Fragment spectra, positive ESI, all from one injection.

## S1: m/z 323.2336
69.0703: 33 C5H9+; 70.0655: 31 C4H8N+; 86.0967: 41 C5H12N+; 96.0809: 100 C6H10N+; 113.1075: 30 C6H13N2+; 114.0915: 76 C6H12NO+; 120.0808: 26 C8H10N+; 175.1190: 19; 209.1652: 31 C12H21N2O+; 323.2316: 24 C18H31N2O3+ precursor
Result: Best ion formula, uncertain: C18H31N2O3+. (p = 0.55). RT 190 s.

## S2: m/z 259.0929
84.0447: 57 C4H6NO+; 120.0809: 100 C8H10N+; 121.0833: 7; 130.0501: 9 C5H8NO3+; 148.0605: 7 C5H10NO4+; 186.0909: 9; 197.8902: 8; 231.1129: 22
Result: C10H15N2O6+; most likely C10H14N2O6 as [M+H]+. No structure assigned. Class: Carboxylic acids and derivatives. (p = 0.71). RT 66 s.

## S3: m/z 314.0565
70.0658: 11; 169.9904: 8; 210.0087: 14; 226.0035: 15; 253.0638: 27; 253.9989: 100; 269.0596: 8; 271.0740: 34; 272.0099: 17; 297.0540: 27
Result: Reads as iron adduct ion (FeC11H18N2O5+). (p = 0.58). RT 89 s.

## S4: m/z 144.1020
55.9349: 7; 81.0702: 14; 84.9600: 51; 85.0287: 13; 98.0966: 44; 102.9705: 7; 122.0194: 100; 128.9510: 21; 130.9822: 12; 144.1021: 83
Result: Ion formula C7H14NO2+; adduct and structure open. A better scan would help confirm this. Some main peaks are unassigned, so the spectrum may be mixed. RT 22 s.

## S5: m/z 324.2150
64.9778: 10; 72.9268: 6; 91.8682: 10; 142.0477: 100 C4H9NNaO3+; 175.8578: 5; 232.8047: 7; 235.8442: 5; 278.9867: 6; 324.2152: 38 C16H31NNaO4+ precursor
Result: Tentatively Thr-C12:0, CCCCCCCCCCCC(=O)NC(C(=O)O)C(C)O or a related isomer (C16H31NO4, [M+Na]+). (p = 0.67). RT 339 s.
Possible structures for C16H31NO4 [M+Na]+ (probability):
Thr-C12:0, CCCCCCCCCCCC(=O)NC(C(=O)O)C(C)O: 32%
none of these: 68%

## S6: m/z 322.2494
69.0704: 8 C5H9+; 70.0656: 6 C4H8N+; 91.8684: 6; 96.0809: 45 C6H10N+; 113.1072: 11 C6H13N2+; 114.0917: 33 C6H12NO+; 209.1647: 34 C12H21N2O+; 226.1919: 5 C12H24N3O+ (loss of C6H8O); 271.0974: 5; 322.2491: 100 C18H32N3O2+ precursor
Result: Best ion formula, uncertain: C18H32N3O2+. (p = 0.83). RT 175 s.

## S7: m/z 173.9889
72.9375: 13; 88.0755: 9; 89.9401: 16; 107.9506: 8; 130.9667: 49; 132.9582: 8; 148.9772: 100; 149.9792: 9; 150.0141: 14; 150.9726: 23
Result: Reads as inorganic or metal-containing ion. (p = 0.80). RT 51 s.

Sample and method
Source: Pseudomonas psychrophila
MS platform: Q Exactive
Study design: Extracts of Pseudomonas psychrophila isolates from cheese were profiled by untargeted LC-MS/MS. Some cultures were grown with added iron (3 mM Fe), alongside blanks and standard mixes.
Preparation in this study: Bacterial SPE extracts; C18 reversed-phase UHPLC, Thermo Q Exactive, positive polarity LC-MS/MS.
Method: C18 RP, positive, Q Exactive
Project: Pseudomonas psychrophila strain JB418 W and M
Keywords: bacteria, cheese culture
